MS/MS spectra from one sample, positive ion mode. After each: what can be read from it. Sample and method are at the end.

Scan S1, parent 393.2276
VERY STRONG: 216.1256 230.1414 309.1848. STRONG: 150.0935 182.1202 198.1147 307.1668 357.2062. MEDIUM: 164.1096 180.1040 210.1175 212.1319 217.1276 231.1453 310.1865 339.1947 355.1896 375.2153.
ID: Precursor loses 2 H2O to 357.2062. No confident formula. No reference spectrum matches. It comes off at 81 s.

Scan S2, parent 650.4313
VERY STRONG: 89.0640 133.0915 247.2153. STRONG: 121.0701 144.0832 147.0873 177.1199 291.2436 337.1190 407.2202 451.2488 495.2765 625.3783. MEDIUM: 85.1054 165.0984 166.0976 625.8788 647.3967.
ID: Fragments with one fitting formula: 166.0976 C8H12N3O+. No confident formula. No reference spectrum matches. It comes off at 420 s.

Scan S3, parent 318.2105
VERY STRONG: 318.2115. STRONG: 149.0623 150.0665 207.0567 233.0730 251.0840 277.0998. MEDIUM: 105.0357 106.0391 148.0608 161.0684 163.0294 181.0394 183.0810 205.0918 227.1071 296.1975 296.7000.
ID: No confident formula. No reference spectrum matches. It comes off at 449 s.

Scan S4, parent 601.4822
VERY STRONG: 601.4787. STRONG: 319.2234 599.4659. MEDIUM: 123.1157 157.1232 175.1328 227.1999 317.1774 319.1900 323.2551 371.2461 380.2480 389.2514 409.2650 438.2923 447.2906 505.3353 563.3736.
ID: Fragments with one fitting formula: 157.1232 C9H17O2+. No confident formula. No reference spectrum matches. It comes off at 636 s.

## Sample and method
Species: Homo sapiens
Acquired on: maXis
Preparation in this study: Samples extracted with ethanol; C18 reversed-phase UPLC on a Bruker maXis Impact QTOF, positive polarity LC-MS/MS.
This injection: material: feces; clinical group: healthy late preterm infant; method: C18 RP-UPLC maXis Impact positive mode
Repository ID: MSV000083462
